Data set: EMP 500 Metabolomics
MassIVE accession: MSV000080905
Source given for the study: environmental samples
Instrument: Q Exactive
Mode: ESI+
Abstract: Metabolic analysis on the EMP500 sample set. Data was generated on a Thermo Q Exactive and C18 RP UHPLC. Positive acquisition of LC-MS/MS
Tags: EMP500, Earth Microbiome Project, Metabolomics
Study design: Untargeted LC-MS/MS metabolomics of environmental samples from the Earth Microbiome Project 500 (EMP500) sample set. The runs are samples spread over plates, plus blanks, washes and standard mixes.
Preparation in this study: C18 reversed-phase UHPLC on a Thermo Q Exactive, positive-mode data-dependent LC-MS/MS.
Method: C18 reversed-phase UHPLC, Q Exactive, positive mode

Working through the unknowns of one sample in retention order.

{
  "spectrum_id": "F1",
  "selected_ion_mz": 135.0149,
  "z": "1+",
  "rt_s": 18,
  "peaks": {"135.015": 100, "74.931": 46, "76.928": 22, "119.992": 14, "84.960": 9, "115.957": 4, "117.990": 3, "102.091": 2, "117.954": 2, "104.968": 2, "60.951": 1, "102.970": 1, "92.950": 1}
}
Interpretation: Reads as inorganic or metal-containing ion.

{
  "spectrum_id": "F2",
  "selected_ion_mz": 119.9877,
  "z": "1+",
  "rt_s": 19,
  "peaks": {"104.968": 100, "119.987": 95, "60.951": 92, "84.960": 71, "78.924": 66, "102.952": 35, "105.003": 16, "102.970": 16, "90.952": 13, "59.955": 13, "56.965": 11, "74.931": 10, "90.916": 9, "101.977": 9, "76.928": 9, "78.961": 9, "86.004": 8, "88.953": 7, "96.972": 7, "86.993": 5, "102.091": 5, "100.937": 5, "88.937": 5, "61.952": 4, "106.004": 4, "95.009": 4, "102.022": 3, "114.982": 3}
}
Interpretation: Reads as inorganic or metal-containing ion.

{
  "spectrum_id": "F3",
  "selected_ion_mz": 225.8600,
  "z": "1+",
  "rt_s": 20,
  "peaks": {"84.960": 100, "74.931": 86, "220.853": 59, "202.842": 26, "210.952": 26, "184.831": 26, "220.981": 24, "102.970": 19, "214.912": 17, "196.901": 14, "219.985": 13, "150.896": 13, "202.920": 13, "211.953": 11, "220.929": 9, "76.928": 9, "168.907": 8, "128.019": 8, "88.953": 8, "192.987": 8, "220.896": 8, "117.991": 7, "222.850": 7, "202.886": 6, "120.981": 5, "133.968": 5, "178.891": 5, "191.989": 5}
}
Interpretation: Reads as inorganic or metal-containing ion.

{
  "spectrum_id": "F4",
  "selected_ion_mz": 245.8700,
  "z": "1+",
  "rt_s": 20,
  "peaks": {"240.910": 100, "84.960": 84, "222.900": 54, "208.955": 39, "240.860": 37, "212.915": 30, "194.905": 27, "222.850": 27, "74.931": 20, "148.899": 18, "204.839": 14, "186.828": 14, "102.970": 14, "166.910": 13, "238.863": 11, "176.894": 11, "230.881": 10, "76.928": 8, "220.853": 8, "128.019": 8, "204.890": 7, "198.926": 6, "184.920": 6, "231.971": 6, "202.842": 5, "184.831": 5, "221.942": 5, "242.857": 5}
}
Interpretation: Reads as inorganic or metal-containing ion.

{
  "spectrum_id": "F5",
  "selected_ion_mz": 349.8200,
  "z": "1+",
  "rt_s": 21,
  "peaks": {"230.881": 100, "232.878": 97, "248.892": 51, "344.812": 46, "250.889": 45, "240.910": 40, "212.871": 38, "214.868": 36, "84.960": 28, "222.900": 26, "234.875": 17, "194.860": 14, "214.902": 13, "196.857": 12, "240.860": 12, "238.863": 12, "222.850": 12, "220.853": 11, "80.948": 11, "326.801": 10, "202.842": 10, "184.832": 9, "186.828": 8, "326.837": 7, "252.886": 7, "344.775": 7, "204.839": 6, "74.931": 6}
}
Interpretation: Reads as inorganic or metal-containing ion.

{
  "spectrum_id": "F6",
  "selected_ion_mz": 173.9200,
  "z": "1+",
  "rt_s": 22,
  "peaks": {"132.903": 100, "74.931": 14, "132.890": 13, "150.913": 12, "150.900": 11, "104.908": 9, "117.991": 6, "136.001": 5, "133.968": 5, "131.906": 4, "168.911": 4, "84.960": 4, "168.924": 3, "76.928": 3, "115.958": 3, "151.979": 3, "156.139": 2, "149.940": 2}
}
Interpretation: Reads as inorganic or metal-containing ion.

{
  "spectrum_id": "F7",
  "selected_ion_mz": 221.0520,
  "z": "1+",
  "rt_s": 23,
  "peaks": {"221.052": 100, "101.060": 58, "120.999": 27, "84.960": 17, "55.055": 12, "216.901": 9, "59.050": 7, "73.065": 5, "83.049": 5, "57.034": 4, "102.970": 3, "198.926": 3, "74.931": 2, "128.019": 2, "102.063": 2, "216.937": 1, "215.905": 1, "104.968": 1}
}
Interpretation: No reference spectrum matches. No formula scored well. By mass alone: 73.065 C4H9O+, 59.050 C3H7O+, 57.034 C3H5O+, 55.055 C4H7+.

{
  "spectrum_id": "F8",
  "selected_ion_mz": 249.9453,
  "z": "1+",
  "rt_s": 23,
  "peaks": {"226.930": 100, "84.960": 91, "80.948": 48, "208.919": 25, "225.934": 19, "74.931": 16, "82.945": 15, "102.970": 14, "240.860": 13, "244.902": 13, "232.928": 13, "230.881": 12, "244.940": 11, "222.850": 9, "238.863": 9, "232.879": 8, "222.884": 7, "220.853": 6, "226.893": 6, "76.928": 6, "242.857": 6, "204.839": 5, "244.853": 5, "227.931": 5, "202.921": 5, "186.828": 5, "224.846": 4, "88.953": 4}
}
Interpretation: Reads as inorganic or metal-containing ion.

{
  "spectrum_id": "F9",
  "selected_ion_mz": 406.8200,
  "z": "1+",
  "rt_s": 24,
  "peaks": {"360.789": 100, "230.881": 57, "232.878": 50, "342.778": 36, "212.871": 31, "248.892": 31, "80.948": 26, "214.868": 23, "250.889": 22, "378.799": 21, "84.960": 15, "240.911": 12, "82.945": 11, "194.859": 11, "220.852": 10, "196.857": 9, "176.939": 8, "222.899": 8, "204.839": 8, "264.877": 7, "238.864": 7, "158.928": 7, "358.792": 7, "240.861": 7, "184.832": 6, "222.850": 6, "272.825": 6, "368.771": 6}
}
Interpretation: Reads as inorganic or metal-containing ion.

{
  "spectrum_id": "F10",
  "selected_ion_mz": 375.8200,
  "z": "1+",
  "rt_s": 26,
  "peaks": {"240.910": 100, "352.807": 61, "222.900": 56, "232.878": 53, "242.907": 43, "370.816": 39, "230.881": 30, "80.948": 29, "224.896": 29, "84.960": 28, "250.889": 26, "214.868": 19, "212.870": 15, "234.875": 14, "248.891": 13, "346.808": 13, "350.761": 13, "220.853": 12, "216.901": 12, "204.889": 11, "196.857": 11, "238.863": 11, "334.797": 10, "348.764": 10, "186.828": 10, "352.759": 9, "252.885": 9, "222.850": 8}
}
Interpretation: Reads as inorganic or metal-containing ion.

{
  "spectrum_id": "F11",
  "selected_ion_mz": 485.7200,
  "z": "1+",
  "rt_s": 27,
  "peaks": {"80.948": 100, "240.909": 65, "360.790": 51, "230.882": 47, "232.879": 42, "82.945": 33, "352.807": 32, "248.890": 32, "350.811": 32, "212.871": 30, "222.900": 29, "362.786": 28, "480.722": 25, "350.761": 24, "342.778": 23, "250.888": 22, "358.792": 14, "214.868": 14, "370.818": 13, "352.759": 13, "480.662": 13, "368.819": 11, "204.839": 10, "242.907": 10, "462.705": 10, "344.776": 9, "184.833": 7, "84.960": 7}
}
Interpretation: Reads as inorganic or metal-containing ion.

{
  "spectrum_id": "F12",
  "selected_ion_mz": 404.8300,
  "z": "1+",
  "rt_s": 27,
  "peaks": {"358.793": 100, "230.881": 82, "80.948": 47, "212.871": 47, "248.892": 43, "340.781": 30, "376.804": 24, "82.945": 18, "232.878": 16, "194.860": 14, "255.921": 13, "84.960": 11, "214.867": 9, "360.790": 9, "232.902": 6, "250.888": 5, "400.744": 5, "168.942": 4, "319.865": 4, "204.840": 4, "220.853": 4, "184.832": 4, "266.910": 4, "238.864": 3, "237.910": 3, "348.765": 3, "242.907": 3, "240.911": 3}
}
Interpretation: Reads as inorganic or metal-containing ion.

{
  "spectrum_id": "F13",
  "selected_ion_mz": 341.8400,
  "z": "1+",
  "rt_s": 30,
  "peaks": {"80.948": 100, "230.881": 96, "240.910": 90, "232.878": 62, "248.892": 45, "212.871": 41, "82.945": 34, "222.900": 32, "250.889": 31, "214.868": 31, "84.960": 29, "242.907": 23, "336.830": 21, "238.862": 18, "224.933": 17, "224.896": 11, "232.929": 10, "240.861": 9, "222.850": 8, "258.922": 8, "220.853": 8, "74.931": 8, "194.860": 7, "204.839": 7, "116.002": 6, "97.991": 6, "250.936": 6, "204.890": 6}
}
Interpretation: Reads as inorganic or metal-containing ion.

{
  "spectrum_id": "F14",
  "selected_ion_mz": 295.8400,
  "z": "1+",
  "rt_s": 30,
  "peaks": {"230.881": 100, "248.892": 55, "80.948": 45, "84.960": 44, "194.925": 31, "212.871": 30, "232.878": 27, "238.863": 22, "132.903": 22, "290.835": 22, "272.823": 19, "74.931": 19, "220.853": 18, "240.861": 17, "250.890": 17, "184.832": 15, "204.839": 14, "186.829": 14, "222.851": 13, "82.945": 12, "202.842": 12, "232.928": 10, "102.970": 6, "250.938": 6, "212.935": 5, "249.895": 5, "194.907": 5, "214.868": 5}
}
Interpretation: Reads as inorganic or metal-containing ion.

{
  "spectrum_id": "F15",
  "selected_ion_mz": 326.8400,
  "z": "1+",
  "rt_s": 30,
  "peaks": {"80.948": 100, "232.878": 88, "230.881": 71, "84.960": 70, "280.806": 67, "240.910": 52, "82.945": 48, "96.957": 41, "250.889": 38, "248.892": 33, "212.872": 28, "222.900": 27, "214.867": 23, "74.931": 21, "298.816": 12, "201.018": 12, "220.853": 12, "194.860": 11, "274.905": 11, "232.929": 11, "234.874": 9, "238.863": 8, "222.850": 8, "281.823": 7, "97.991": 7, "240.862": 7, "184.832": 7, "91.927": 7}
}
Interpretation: Reads as inorganic or metal-containing ion.
